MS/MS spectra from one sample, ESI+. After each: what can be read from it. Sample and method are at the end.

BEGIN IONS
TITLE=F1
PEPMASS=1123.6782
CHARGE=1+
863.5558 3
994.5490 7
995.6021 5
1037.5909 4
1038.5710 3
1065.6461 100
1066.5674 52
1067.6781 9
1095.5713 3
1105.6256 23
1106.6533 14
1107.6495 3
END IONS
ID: Best ion formula, uncertain: C60H92N8NaO11+. This scan alone may not settle the call. Retention 54.5 min. Collision energy 35.

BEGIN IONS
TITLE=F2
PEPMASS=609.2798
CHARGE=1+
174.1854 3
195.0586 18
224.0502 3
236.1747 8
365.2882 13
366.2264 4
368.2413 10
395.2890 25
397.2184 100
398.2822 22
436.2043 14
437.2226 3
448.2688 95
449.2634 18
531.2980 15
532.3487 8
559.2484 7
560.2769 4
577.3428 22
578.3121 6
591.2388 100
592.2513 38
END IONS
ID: Best ion formula, uncertain: C33H41N2O9+. Retention 54.5 min. Collision energy 35.

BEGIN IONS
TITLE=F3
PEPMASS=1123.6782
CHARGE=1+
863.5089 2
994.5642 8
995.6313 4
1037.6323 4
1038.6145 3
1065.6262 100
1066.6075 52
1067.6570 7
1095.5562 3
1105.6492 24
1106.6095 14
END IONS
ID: [M+Na]+ of C60H92N8O11; a weak lead is Aureobasidin A, CCC(C)C1NC(=O)C2CCCN2C(=O)C(Cc2ccccc2)N(C)C(=O)C(Cc2ccccc2)NC(=O)C(C(C)C)N(C)C(=O)C(C(C)CC)OC(=O)C(C(C)(C)O)N(C)C(=O)C(CC(C)C)NC(=O)C(C(C)C)N(C)C1=O or something close to it. Retention 54.5 min. Collision energy 35.

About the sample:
Study organism: Cucurbita maxima
MS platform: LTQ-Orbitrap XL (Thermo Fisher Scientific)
Run details: isolate: KDRI2022_SE67_CM0001; treatment: raw; organism: Cucurbita maxima; tissue: fruit
Data set: LC-MS analysis of boiled squash
Repository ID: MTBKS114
